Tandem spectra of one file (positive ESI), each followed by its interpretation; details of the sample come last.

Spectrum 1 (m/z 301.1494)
+++, over 33%: 70.0653 [C4H8N+] 141.1019 [C7H13N2O+] 169.0972 [C8H13N2O2+] | ++, 8 to 33%: 133.0608 [C4H9N2O3+] 204.0979 [C7H14N3O4+ (C5H7NO lost)] | +, up to 8%: 104.0101 142.9059 187.0698 194.1046 301.1501 [precursor]
Result: [M+H]+ of C12H20N4O5; a weak lead is Pro-Ala-Asn, CC(NC(=O)C1CCCN1)C(=O)NC(CC(N)=O)C(=O)O or something close to it. It comes off at 2.8 min.
Possible structures for C12H20N4O5 [M+H]+ (probability): Pro-Ala-Asn, CC(NC(=O)C1CCCN1)C(=O)NC(CC(N)=O)C(=O)O (0.50); other (0.50)

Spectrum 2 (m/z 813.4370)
+++, over 33%: 70.0653 [C4H8N+] 86.0965 [C5H12N+] 155.0813 [C7H11N2O2+] 226.1182 [C10H16N3O3+] 357.2122 | ++, 8 to 33%: 72.0809 [C4H10N+] 84.0446 [C4H6NO+] 84.0808 [C5H10N+] 129.1021 [C6H13N2O+] 344.1425 [C26H18N+]
Result: Best ion formula, uncertain: C36H61N8O13+. It comes off at 3.3 min.

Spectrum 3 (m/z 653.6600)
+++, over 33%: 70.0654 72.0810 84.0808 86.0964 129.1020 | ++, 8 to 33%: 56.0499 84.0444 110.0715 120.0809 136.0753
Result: By mass alone: 129.1020 C6H13N2O+, 120.0809 C8H10N+, 86.0964 C5H12N+, 84.0808 C5H10N+, 84.0444 C4H6NO+, 72.0810 C4H10N+, 70.0654 C4H8N+, 56.0499 C3H6N+. Possible markers: 120.0809 (phenylalanine immonium), 86.0964 (leucine or isoleucine immonium), 84.0808 (lysine or pipecolate immonium). No confident formula. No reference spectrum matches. It comes off at 3.3 min.

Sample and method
Organism: Mus musculus
Acquired on: Q Exactive
Preparation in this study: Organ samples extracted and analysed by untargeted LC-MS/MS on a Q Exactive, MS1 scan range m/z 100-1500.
Sex: female
Project: ABX 3D Mouse Plates 22-28
